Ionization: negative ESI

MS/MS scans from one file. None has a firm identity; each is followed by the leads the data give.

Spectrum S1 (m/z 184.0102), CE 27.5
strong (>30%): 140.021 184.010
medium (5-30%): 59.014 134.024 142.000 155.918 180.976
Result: Precursor loses C2H2O to 142.000, CO2 to 140.021. No formula scored well. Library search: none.

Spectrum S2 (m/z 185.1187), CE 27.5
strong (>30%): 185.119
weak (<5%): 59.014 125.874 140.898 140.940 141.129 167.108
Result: Ion C10H17O3-, likely [M-H]- of C10H18O3; structure open.

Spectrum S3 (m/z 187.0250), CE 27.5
strong (>30%): 99.045 [C5H7O2- (loss of C2O4)]
medium (5-30%): 70.370 70.374 123.467 143.035 [C6H7O4- (loss of CO2)] 169.223
weak (<5%): 105.226 109.731
Result: Ion C7H7O6-, likely [M-H]- of C7H8O6; structure open.
Chance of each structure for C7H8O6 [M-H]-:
- Homoaconitic acid, O=C(O)C=C(CCC(=O)O)C(=O)O 0.15
- but-2-ene-1,2,3-tricarboxylic acid, CC(C(=O)O)=C(CC(=O)O)C(=O)O 0.07
- something else 0.78

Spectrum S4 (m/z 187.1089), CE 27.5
strong (>30%): 73.041 [C2H5N2O-] 130.088 [C6H12NO2- (loss of C2H3NO)] 143.119 [C7H15N2O- (loss of CO2)] 187.109 [C8H15N2O3- (precursor)]
medium (5-30%): 59.014 [C2H3O2-] 131.083 [C5H11N2O2- (loss of C3H4O)] 141.868 159.015
weak (<5%): 125.061
Result: Tentatively Gly-Leu, CC(C)CC(NC(=O)CN)C(=O)O or a related isomer (C8H16N2O3, [M-H]-). Class: Carboxylic acids and derivatives.
Chance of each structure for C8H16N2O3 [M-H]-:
- Gly-Leu, CC(C)CC(NC(=O)CN)C(=O)O 0.59
- Gly-Ile, CCC(C)C(NC(=O)CN)C(=O)O 0.09
- something else 0.32

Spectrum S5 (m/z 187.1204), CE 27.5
strong (>30%): 59.014 [C2H3O2- acetate or sugar cross-ring ion] 131.083 [C5H11N2O2- (*NCCCC(N)C(=O)O)] 159.015
medium (5-30%): 99.045 [C5H7O2- (loss of C2H8N4)]
weak (<5%): 55.030 187.121 [C7H15N4O2- (precursor)]
Result: Likely Targinine, CNC(=N)NCCCC(N)C(=O)O (C7H16N4O2, [M-H]-). Class: Carboxylic acids and derivatives.
Chance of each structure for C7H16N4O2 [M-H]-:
- Targinine, CNC(=N)NCCCC(N)C(=O)O 0.80
- something else 0.20

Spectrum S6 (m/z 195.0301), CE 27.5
strong (>30%): 151.040 [C8H7O3- (loss of CO2)]
medium (5-30%): 123.045 [C7H7O2- (loss of C2O3)] 195.030 [C9H7O5- (precursor)]
weak (<5%): 95.050 105.035 [C7H5O- (loss of C2H2O4)] 107.050 152.043
Result: Likely 3-(3,4,5-trihydroxyphenyl)prop-2-enoic acid, O=C(O)C=Cc1cc(O)c(O)c(O)c1 (C9H8O5, [M-H]-).
Chance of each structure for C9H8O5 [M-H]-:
- 3-(3,4,5-trihydroxyphenyl)prop-2-enoic acid, O=C(O)C=Cc1cc(O)c(O)c(O)c1 0.72
- something else 0.28

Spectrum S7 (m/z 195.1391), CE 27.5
strong (>30%): 195.139 [C12H19O2- (precursor)]
medium (5-30%): 160.842 167.144 [C11H19O- (loss of CO)] 179.108 [C11H15O2- (loss of CH4)]
weak (<5%): 109.066 [C7H9O- (loss of C5H10O)] 111.082 [C7H11O- (loss of C5H8O)] 122.037 125.098 [C8H13O- (loss of C4H6O)] 138.069 [C8H10O2-•] 151.112 [C10H15O- (loss of C2H4O)]
Result: Composition C12H19O2-; not identified further.

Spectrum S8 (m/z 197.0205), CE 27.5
strong (>30%): 197.020 [C7H5N2O5- (precursor)]
medium (5-30%): 95.014 [C5H3O2-] 123.009 150.020 162.839 166.999 167.994 180.018 [C7H4N2O4-•] 182.022 183.017
weak (<5%): 50.003 [C3N-] 61.988 65.999 [C3NO-] 68.014 [C3H2NO-] 76.019 78.035 [C5H4N-] 92.014 94.030 [C5H4NO-] 104.014 108.022 109.030 [C6H5O2- (loss of CN2O3)] 120.010 121.029 122.025 [C6H4NO2- (loss of CHNO3)] 132.009 133.017 137.025 138.020 [C6H4NO3- (loss of CHNO2)] 138.032 153.056 153.129 160.842 163.015 167.022 168.017 179.010
Result: Composition C7H5N2O5-; not identified further.
